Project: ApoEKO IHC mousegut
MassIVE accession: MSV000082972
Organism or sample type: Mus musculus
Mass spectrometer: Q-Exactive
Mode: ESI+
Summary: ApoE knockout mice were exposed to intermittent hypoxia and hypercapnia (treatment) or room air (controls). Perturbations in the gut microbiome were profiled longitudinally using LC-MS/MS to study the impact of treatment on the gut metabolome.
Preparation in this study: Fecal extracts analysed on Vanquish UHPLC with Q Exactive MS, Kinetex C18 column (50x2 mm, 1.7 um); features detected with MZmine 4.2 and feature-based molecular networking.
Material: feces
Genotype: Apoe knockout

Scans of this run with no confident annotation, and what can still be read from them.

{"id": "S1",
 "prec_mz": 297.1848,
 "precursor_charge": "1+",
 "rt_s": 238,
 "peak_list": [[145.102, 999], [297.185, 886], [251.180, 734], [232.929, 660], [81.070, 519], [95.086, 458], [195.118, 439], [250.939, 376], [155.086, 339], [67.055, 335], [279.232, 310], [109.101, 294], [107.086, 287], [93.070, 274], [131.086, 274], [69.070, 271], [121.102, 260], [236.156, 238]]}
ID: Losses from the precursor: CH2O2 to 251.180. By mass alone: 155.086 C12H11+, 145.102 C11H13+, 131.086 C10H11+, 121.102 C9H13+, 109.101 C8H13+, 107.086 C8H11+, 95.086 C7H11+, 93.070 C7H9+, 81.070 C6H9+, 69.070 C5H9+, 67.055 C5H7+.

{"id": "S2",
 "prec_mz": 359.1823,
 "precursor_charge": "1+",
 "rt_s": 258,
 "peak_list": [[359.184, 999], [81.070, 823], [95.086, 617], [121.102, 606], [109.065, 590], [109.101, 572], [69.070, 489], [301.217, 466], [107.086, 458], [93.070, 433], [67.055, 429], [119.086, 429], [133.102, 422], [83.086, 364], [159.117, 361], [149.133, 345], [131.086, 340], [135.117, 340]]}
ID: Candidate ion formulas, none certain: C16H27N2O7+, score 0.85. The first would be C16H26N2O7 as [M+H]+. Under C16H27N2O7+: peaks explained: 159.117 C12H15+, 149.133 C11H17+, 135.117 C10H15+, 133.102 C10H13+, 131.086 C10H11+, 121.102 C9H13+, 119.086 C9H11+, 109.101 C8H13+, 109.065 C7H9O+, 107.086 C8H11+, 95.086 C7H11+, 93.070 C7H9+, 83.086 C6H11+, 81.070 C6H9+, 69.070 C5H9+, 67.055 C5H7+.

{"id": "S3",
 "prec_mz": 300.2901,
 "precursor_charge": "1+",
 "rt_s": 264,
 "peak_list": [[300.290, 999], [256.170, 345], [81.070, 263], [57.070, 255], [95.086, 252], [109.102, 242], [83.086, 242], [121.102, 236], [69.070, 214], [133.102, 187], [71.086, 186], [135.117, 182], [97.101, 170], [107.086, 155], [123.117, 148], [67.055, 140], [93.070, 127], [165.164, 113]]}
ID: Ion formula C18H38NO2+; adduct and structure open. Class: Fatty Acyls.
Fragment ions: 57.070 C4H9+ | 67.055 C5H7+ | 69.070 C5H9+ | 71.086 C5H11+ | 81.070 C6H9+ | 83.086 C6H11+ | 93.070 C7H9+ | 95.086 C7H11+ | 97.101 C7H13+ | 107.086 C8H11+ | 109.102 C8H13+ | 121.102 C9H13+ | 123.117 C9H15+ | 133.102 C10H13+ | 135.117 C10H15+ | 300.290 C18H38NO2+ (precursor)

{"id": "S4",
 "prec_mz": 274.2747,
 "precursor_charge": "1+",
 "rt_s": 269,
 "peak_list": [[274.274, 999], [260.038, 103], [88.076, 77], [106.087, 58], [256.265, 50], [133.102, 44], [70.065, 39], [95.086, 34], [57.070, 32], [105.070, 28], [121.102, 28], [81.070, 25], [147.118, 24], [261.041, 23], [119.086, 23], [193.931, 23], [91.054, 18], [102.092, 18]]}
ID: Ion formula C16H36NO2+; adduct and structure open.
Fragment ions: 57.070 C4H9+ | 81.070 C6H9+ | 95.086 C7H11+ | 121.102 C9H13+ | 256.265 C16H34NO+ | 274.274 C16H36NO2+ (precursor)

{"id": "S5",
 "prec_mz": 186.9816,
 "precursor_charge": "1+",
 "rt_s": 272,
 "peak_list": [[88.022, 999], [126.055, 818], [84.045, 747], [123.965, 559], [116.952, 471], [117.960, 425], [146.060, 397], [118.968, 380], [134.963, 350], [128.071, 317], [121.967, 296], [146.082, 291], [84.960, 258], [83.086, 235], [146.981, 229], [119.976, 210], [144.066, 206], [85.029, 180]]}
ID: No confident match or formula.

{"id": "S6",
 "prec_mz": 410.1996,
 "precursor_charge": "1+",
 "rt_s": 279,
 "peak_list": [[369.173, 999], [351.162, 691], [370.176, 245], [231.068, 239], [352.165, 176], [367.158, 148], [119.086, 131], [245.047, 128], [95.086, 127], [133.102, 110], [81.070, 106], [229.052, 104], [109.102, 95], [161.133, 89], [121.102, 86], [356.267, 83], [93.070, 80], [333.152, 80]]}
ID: By mass alone: 161.133 C12H17+, 133.102 C10H13+, 121.102 C9H13+, 119.086 C9H11+, 109.102 C8H13+, 95.086 C7H11+, 93.070 C7H9+, 81.070 C6H9+.

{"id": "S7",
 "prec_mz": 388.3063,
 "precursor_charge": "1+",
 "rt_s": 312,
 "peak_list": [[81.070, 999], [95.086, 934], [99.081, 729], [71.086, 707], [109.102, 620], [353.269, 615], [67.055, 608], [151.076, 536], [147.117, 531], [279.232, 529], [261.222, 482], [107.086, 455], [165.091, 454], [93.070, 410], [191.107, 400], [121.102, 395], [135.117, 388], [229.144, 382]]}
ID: Ion C21H42NO5+, likely [M+NH4]+ of C21H38O5; structure open.
Fragment ions: 67.055 C5H7+ | 71.086 C5H11+ | 81.070 C6H9+ | 93.070 C7H9+ | 95.086 C7H11+ | 99.081 C6H11O+ | 107.086 C8H11+ | 109.102 C8H13+ | 121.102 C9H13+ | 135.117 C10H15+ | 147.117 C11H15+ | 151.076 C9H11O2+ | 165.091 C10H13O2+ | 191.107 C12H15O2+ | 229.144 C12H21O4+ | 261.222 C18H29O+ | 279.232 C18H31O2+ | 353.269 C21H37O4+

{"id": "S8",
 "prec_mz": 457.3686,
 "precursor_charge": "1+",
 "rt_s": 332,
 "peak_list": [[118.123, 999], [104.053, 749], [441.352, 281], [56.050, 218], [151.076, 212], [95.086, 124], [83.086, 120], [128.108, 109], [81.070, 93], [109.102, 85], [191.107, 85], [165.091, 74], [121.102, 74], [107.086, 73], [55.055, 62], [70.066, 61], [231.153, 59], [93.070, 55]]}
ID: Ion formula C30H49O3+; adduct and structure open. This scan alone may not settle the call. Some main peaks are unassigned, so the spectrum may be mixed.

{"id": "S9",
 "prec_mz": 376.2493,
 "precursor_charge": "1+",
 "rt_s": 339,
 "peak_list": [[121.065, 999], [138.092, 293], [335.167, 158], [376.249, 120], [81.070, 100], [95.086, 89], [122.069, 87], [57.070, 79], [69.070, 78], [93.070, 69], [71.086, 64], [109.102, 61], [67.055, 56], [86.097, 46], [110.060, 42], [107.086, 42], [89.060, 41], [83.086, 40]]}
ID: Ion formula probably C22H34NO4+.
Fragment ions: 57.070 C4H9+ | 67.055 C5H7+ | 69.070 C5H9+ | 71.086 C5H11+ | 81.070 C6H9+ | 83.086 C6H11+ | 86.097 C5H12N+ | 93.070 C7H9+ | 95.086 C7H11+ | 107.086 C8H11+ | 109.102 C8H13+ | 110.060 C6H8NO+ | 121.065 C8H9O+ | 138.092 C8H12NO+ | 376.249 C22H34NO4+ (precursor)

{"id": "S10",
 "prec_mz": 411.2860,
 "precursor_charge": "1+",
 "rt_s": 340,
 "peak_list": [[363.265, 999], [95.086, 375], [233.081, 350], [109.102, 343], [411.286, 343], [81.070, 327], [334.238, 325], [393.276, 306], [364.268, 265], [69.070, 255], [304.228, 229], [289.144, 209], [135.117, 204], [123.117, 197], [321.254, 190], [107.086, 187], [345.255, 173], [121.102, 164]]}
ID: Ion formula probably C22H39N2O5+.
Fragment ions: 69.070 C5H9+ | 81.070 C6H9+ | 95.086 C7H11+ | 107.086 C8H11+ | 109.102 C8H13+ | 121.102 C9H13+ | 123.117 C9H15+ | 135.117 C10H15+ | 304.228 C19H30NO2+ | 321.254 C19H33N2O2+ | 334.238 C20H32NO3+ | 345.255 C21H33N2O2+ | 363.265 C21H35N2O3+ | 393.276 C22H37N2O4+ | 411.286 C22H39N2O5+ (precursor)

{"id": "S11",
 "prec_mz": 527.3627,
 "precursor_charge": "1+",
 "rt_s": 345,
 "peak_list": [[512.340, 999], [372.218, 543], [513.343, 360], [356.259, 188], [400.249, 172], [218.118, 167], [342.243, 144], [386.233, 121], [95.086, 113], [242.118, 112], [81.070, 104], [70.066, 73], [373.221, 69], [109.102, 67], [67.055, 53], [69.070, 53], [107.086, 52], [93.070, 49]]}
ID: By mass alone: 109.102 C8H13+, 107.086 C8H11+, 95.086 C7H11+, 81.070 C6H9+, 70.066 C4H8N+, 69.070 C5H9+, 67.055 C5H7+.

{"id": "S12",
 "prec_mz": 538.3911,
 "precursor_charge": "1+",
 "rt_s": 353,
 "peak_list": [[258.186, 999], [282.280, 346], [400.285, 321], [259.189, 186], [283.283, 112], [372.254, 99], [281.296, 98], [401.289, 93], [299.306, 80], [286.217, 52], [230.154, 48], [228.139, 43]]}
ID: Candidate ion formulas, none certain: C34H52NO4+, score 0.13.

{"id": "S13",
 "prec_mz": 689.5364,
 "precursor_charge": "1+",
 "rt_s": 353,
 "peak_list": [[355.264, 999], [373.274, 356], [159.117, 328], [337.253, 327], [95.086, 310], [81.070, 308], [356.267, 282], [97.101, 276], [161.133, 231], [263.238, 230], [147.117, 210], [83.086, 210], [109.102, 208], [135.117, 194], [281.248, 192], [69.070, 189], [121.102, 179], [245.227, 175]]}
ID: Candidate ion formulas, none certain: C42H73O7+, score 0.90. The first would be C42H72O7 as [M+H]+. Under C42H73O7+: fragments: 373.274 C24H37O3+, 355.264 C24H35O2+, 337.253 C24H33O+, 281.248 C18H33O2+, 263.238 C18H31O+, 245.227 C18H29+, 161.133 C12H17+, 159.117 C12H15+, 147.117 C11H15+, 135.117 C10H15+, 121.102 C9H13+, 109.102 C8H13+, 97.101 C7H13+, 95.086 C7H11+, 83.086 C6H11+, 81.070 C6H9+, 69.070 C5H9+.

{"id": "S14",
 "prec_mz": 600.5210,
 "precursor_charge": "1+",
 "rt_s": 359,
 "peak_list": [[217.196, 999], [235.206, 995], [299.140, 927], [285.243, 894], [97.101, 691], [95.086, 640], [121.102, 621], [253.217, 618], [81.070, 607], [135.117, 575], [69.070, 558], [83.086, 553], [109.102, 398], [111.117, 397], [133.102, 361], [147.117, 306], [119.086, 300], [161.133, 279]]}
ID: Ion C35H70NO6+, likely [M+NH4]+ of C35H66O6; structure open.
Fragment ions: 69.070 C5H9+ | 81.070 C6H9+ | 83.086 C6H11+ | 95.086 C7H11+ | 97.101 C7H13+ | 109.102 C8H13+ | 111.117 C8H15+ | 119.086 C9H11+ | 121.102 C9H13+ | 133.102 C10H13+ | 135.117 C10H15+ | 147.117 C11H15+ | 161.133 C12H17+ | 217.196 C16H25+ | 235.206 C16H27O+ | 253.217 C16H29O2+ | 285.243 C17H33O3+

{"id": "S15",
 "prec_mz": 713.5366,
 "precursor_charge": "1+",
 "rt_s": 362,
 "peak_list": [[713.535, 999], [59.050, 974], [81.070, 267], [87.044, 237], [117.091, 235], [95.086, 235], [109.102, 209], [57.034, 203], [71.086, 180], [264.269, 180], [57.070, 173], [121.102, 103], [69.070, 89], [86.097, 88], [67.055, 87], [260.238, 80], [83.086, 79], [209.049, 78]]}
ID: By mass alone: 121.102 C9H13+, 117.091 C6H13O2+, 109.102 C8H13+, 95.086 C7H11+, 87.044 C4H7O2+, 86.097 C5H12N+, 83.086 C6H11+, 81.070 C6H9+, 71.086 C5H11+, 69.070 C5H9+, 67.055 C5H7+, 59.050 C3H7O+, 57.070 C4H9+, 57.034 C3H5O+.

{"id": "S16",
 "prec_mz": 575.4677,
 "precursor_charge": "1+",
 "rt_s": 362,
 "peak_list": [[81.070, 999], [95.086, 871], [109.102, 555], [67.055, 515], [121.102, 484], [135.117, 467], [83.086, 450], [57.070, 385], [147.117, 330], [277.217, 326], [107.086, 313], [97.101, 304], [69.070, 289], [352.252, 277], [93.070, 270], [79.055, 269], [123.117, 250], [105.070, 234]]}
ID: Ion formula probably C36H63O5+.
Fragment ions: 57.070 C4H9+ | 67.055 C5H7+ | 69.070 C5H9+ | 79.055 C6H7+ | 81.070 C6H9+ | 83.086 C6H11+ | 93.070 C7H9+ | 95.086 C7H11+ | 97.101 C7H13+ | 105.070 C8H9+ | 107.086 C8H11+ | 109.102 C8H13+ | 121.102 C9H13+ | 123.117 C9H15+ | 135.117 C10H15+ | 147.117 C11H15+ | 277.217 C18H29O2+

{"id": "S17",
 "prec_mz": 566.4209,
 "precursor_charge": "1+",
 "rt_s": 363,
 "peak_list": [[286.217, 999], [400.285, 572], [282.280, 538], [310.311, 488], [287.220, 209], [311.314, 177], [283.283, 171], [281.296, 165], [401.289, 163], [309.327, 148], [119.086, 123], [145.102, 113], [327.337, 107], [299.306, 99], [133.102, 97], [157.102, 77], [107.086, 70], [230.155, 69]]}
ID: Ion formula probably C36H56NO4+.
Fragment ions: 107.086 C8H11+ | 119.086 C9H11+ | 133.102 C10H13+ | 145.102 C11H13+ | 157.102 C12H13+ | 230.155 C15H20NO+ | 282.280 C18H36NO+ | 286.217 C19H28NO+ | 310.311 C20H40NO+ | 400.285 C25H38NO3+

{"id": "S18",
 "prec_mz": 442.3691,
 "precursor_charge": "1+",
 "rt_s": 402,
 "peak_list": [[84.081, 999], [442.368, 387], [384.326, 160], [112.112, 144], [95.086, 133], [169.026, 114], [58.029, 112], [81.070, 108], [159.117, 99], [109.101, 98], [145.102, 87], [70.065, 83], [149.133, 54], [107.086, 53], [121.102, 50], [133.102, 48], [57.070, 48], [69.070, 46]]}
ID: Ion C29H48NO2+, likely [M+H]+ of C29H47NO2; structure open.
Fragment ions: 57.070 C4H9+ | 58.029 C2H4NO+ | 69.070 C5H9+ | 70.065 C4H8N+ | 81.070 C6H9+ | 84.081 C5H10N+ | 95.086 C7H11+ | 107.086 C8H11+ | 109.101 C8H13+ | 112.112 C7H14N+ | 121.102 C9H13+ | 133.102 C10H13+ | 145.102 C11H13+ | 149.133 C11H17+ | 159.117 C12H15+ | 384.326 C26H42NO+ | 442.368 C29H48NO2+ (precursor)
Possible structures for C29H47NO2 [M+H]+ (probability): COC1CCC2(C)C(CCC3C4CCC5(CC(C)=C4CC32)OC2CC(C)CNC2C5C)C1: 15% | CC(CC1CCCCN(C)C1=O)C1CCC2C3CC=C4CC(O)CCC4(C)C3CCC12C: 10% | CCN1CCCC(CC(C)C2CCC3C4CC=C5CC(O)CCC5(C)C4CCC23C)C1=O: 6% | CC1=C2CC3C(CCC4CC(C)CCC43C)C2CCC2(C1)OC1CC(C)CN(O)C1C2C: 4% | CC(=O)OC1CCC2(C)C(=CCC3C2CCC2(C)C(C(C)C4CCC(C)CN4)CCC32)C1 (in silico): 3% | something else: 62%

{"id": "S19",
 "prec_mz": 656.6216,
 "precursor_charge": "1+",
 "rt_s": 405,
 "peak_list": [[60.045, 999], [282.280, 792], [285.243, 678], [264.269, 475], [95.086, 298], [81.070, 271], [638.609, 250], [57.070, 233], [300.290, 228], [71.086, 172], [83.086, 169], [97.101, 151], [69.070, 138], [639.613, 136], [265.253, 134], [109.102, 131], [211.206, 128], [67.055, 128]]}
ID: A weak lead: Cer 40:0;O4, C40H81NO5, [M+H]+.
Fragment ions: 57.070 C4H9+ | 60.045 C2H6NO+ | 67.055 C5H7+ | 69.070 C5H9+ | 71.086 C5H11+ | 81.070 C6H9+ | 83.086 C6H11+ | 95.086 C7H11+ | 97.101 C7H13+ | 109.102 C8H13+ | 211.206 C14H27O+ | 264.269 C18H34N+ | 265.253 C18H33O+ | 282.280 C18H36NO+ | 285.243 C17H33O3+ | 300.290 C18H38NO2+ | 638.609 C40H80NO4+

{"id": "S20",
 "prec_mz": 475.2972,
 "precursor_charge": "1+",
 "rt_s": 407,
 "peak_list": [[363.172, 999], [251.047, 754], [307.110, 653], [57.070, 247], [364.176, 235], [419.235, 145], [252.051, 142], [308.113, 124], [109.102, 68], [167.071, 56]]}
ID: Ion C28H44O4P+, likely [M+H]+ of C28H43O4P; structure open.
Fragment ions: 57.070 C4H9+ | 109.102 C8H13+ | 251.047 C12H12O4P+ | 307.110 C16H20O4P+ | 363.172 C20H28O4P+ | 419.235 C24H36O4P+
Possible structures for C28H43O4P [M+H]+ (probability): bis(2,4-ditert-butylphenyl) hydrogen phosphate, CC(C)(C)c1ccc(OP(=O)(O)Oc2ccc(C(C)(C)C)cc2C(C)(C)C)c(C(C)(C)C)c1: 30% | bis(2,6-ditert-butylphenyl) hydrogen phosphate, CC(C)(C)c1cccc(C(C)(C)C)c1OP(=O)(O)Oc1c(C(C)(C)C)cccc1C(C)(C)C: 7% | CC(C)(C)CC(C)(C)c1ccc(OP(=O)(O)Oc2ccc(C(C)(C)CC(C)(C)C)cc2)cc1: 4% | bis(3,5-ditert-butylphenyl) hydrogen phosphate, CC(C)(C)c1cc(OP(=O)(O)Oc2cc(C(C)(C)C)cc(C(C)(C)C)c2)cc(C(C)(C)C)c1: 3% | something else: 56%

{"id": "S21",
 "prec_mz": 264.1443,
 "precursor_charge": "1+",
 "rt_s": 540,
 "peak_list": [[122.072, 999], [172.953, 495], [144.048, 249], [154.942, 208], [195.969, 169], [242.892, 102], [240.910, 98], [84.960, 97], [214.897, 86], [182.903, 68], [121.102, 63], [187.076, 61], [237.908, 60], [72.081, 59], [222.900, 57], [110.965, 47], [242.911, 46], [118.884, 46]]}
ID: Ion formula probably C11H22NO6+. This spectrum alone may not be enough to confirm it. Some main peaks are unassigned, so the spectrum may be mixed.
